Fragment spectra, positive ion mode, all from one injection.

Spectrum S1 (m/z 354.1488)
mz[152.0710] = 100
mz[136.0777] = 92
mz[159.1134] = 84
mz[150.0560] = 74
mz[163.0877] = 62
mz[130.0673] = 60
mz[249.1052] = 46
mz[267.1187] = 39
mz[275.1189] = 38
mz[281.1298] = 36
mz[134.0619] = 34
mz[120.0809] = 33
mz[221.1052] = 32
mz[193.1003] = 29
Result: Fragments with one fitting formula: 120.0809 C8H10N+. RT = 3.2 min

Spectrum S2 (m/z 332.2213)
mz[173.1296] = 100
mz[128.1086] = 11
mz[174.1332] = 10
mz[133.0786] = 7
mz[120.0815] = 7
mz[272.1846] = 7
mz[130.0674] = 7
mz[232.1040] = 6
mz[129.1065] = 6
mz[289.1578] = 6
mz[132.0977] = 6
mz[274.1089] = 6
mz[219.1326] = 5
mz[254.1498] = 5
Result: Ion formula probably C20H30NO3+. A better scan would help confirm this. Some main peaks are unassigned, so the spectrum may be mixed. RT = 3.5 min

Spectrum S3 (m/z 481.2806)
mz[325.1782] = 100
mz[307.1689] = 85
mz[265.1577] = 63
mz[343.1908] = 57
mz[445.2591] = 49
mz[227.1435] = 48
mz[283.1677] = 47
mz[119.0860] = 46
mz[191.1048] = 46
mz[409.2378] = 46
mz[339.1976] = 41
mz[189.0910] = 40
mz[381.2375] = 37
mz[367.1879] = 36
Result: Mass differences fit 2 H2O to 445.2591. RT = 5.3 min

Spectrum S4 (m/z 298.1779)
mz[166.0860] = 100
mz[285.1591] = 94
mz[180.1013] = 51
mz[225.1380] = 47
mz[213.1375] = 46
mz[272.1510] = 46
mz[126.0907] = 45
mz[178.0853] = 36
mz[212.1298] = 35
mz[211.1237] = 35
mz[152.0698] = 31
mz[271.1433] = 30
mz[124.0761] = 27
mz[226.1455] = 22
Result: No annotation. RT = 5.4 min

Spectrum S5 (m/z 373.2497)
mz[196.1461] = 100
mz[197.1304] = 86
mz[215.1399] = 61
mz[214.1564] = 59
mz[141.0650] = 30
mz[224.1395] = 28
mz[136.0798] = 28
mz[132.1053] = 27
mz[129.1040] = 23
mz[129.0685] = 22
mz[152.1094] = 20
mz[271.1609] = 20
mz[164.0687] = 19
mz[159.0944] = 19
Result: Fragments with one fitting formula: 129.0685 C10H9+. RT = 3.4 min

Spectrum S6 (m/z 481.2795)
mz[315.2308] = 100 C21H31O2+
mz[309.1840] = 73
mz[375.2503] = 73 C23H35O4+
mz[233.1529] = 61 C15H21O2+
mz[243.1362] = 58 C16H19O2+
mz[145.1005] = 57 C11H13+
mz[187.1476] = 56 C14H19+
mz[369.2061] = 56 C23H29O4+
mz[327.1944] = 55
mz[351.1945] = 51 C23H27O3+
mz[171.1156] = 49 C13H15+
mz[385.2361] = 49 C24H33O4+ loss of C2H8O4
mz[339.2309] = 48 C23H31O2+
mz[173.1316] = 48 C13H17+
Result: Ion formula probably C26H41O8+. A better scan would help confirm this. RT = 5.4 min

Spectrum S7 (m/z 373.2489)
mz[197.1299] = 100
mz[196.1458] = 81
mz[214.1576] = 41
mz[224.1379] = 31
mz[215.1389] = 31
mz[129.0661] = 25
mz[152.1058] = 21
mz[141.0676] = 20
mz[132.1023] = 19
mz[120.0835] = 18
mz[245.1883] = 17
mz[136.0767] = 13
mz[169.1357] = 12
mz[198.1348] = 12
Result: Formula candidates: C19H37N2O3S+, score 0.09. RT = 3.4 min

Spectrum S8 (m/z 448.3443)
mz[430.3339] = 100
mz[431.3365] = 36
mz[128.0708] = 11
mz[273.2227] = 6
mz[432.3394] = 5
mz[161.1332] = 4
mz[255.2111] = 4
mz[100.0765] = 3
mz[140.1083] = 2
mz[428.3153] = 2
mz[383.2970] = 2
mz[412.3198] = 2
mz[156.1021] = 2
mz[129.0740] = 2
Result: Mass differences fit H2O to 430.3339. Fragments with one fitting formula: 128.0708 C6H10NO2+. RT = 5.3 min

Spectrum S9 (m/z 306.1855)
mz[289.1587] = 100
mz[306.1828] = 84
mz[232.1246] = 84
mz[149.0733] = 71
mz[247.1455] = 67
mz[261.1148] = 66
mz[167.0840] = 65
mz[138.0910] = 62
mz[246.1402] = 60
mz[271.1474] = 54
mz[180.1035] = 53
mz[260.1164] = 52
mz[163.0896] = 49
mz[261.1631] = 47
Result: Mass differences fit NH3 to 289.1587, H2O + NH3 to 271.1474, CH3NO to 261.1631. RT = 3.8 min

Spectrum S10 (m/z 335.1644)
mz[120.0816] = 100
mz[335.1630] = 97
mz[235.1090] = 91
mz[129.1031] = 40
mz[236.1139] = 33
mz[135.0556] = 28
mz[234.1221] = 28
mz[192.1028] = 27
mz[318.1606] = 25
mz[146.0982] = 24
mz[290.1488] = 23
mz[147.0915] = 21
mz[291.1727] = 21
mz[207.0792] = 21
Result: No confident match or formula. RT = 3.1 min

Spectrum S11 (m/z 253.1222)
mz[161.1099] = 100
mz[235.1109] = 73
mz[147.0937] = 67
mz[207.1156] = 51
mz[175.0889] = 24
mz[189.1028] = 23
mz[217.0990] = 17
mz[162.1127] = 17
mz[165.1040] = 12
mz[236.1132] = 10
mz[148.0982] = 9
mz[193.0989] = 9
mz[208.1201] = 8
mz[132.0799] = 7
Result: Mass differences fit H2O to 235.1109. Fragments with one fitting formula: 132.0799 C9H10N+. RT = 3.7 min

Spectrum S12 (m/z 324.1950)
mz[181.0989] = 100 C14H13+
mz[163.0882] = 73
mz[182.1022] = 12
mz[225.1266] = 10 C16H17O+ loss of C5H9NO
mz[135.0925] = 9
mz[136.0787] = 8
mz[164.0874] = 8
mz[120.0817] = 8
mz[126.0933] = 8
mz[223.1451] = 8 C17H19+
mz[166.0883] = 7
mz[121.0778] = 5
mz[170.0756] = 5
mz[175.0855] = 5
Result: Ion formula probably C21H26NO2+. A better scan would help confirm this. RT = 3.4 min

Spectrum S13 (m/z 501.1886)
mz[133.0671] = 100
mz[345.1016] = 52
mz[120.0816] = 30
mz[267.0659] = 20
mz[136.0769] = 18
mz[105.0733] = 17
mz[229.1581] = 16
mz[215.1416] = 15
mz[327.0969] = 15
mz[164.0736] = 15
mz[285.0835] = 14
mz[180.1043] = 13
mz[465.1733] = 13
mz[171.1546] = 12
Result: Not annotated. RT = 4.0 min

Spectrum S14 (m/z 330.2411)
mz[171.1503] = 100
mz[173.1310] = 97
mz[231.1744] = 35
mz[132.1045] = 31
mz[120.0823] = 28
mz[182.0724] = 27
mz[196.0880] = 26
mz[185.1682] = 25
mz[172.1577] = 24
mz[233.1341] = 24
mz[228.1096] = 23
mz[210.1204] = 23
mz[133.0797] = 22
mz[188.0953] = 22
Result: Ion formula probably C21H32NO2+. Some main peaks are unassigned, so the spectrum may be mixed. RT = 3.2 min

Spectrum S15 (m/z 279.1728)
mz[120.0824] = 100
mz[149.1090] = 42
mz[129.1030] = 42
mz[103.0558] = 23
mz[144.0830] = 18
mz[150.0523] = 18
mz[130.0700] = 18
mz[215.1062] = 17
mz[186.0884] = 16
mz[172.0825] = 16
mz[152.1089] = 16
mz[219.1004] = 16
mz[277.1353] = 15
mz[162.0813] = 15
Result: Unassigned. RT = 3.1 min

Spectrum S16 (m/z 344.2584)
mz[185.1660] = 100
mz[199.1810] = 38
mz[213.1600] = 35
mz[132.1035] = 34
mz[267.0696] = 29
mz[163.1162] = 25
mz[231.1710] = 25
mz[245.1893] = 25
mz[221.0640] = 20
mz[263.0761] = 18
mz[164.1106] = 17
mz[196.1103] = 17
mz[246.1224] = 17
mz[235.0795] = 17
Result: Ion formula probably C22H34NO2+. A better scan would help confirm this. Some main peaks are unassigned, so the spectrum may be mixed. RT = 3.7 min

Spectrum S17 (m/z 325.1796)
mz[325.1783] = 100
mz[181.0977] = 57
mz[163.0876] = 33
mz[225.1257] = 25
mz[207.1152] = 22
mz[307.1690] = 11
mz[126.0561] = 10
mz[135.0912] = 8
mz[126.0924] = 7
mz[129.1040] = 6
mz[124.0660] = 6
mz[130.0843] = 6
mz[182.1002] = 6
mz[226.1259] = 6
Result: Mass differences fit H2O to 307.1690. RT = 3.1 min

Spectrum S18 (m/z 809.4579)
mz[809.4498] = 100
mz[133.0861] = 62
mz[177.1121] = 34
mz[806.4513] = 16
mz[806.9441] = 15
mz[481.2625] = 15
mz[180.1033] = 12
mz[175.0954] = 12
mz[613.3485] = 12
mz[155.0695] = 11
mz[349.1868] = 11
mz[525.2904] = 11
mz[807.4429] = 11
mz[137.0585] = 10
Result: Unassigned. RT = 5.3 min

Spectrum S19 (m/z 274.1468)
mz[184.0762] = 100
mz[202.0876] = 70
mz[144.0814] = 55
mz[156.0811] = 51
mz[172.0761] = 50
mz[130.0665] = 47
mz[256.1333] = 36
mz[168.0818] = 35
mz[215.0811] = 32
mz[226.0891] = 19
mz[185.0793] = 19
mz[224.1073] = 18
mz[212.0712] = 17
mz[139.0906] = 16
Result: No confident match or formula. RT = 3.1 min

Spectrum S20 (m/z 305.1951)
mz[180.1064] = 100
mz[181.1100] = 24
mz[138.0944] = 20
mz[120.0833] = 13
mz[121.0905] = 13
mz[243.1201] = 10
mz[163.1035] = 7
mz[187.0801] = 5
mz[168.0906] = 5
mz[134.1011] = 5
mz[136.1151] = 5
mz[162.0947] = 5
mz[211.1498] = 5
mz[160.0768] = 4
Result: Ion formula probably C16H25N4O2+. Some main peaks are unassigned, so the spectrum may be mixed. RT = 4.4 min

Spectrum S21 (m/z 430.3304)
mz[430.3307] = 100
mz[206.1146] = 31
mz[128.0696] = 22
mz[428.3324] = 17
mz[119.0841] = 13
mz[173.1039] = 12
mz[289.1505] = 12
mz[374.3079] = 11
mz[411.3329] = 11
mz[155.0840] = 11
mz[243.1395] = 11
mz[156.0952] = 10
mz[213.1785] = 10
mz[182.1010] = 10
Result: Ion formula probably C27H44NO3+. A better scan would help confirm this. RT = 5.4 min

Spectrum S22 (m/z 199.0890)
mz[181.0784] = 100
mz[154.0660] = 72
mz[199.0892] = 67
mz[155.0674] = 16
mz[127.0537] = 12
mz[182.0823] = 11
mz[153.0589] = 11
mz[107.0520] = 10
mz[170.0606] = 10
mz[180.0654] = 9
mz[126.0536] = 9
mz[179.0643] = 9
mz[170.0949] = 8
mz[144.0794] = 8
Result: Mass differences fit H2O to 181.0784. RT = 3.2 min

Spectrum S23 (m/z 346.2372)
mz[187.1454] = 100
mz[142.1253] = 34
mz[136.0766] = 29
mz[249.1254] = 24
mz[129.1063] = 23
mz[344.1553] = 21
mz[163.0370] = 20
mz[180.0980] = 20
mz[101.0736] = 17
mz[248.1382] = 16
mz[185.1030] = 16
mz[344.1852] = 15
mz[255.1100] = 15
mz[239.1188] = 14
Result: Ion formula probably C21H32NO3+. A better scan would help confirm this. Some main peaks are unassigned, so the spectrum may be mixed. RT = 3.3 min

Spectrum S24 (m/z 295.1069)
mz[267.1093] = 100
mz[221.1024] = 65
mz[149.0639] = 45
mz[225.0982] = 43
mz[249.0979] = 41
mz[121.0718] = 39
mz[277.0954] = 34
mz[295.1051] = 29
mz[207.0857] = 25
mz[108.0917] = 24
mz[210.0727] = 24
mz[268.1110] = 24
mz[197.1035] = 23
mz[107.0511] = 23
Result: Ion formula probably C17H15N2O3+. Some main peaks are unassigned, so the spectrum may be mixed. RT = 4.7 min

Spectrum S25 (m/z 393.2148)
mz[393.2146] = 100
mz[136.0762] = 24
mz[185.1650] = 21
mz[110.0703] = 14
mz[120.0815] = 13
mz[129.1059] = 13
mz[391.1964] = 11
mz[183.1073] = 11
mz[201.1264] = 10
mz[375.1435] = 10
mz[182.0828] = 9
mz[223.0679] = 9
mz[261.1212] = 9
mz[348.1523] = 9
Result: Unassigned. RT = 3.2 min

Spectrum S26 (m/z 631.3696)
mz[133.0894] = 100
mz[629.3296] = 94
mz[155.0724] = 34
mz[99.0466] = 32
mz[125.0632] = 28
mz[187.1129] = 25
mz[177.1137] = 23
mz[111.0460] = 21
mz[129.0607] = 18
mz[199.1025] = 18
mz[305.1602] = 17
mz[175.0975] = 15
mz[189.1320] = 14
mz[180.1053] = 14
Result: Unknown. RT = 4.1 min

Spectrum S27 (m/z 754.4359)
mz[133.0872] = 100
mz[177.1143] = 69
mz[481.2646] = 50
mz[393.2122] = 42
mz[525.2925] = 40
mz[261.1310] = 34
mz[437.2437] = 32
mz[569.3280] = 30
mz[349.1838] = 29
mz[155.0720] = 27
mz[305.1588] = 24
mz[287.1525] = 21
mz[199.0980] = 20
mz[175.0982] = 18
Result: Formula candidates: C41H66NNaO8P+, score 0.13. RT = 5.1 min

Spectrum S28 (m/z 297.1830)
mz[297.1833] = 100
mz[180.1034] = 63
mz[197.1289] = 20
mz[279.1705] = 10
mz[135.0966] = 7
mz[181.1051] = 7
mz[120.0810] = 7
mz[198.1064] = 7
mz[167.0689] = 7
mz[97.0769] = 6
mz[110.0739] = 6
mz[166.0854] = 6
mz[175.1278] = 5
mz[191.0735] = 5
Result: Fragments with one fitting formula: 120.0810 C8H10N+. RT = 3.1 min

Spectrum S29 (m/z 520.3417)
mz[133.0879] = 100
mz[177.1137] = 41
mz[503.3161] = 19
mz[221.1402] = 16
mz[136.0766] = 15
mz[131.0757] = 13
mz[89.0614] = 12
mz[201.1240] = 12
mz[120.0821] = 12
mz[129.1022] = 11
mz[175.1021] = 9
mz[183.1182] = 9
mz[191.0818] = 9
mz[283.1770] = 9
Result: Mass differences fit NH3 to 503.3161. Fragments with one fitting formula: 129.1022 C6H13N2O+. RT = 3.8 min

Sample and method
Organism or sample type: Homo sapiens
Instrument: maXis
Study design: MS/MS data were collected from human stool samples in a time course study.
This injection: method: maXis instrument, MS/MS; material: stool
Dataset: Human Stool Study from Human Stool
Repository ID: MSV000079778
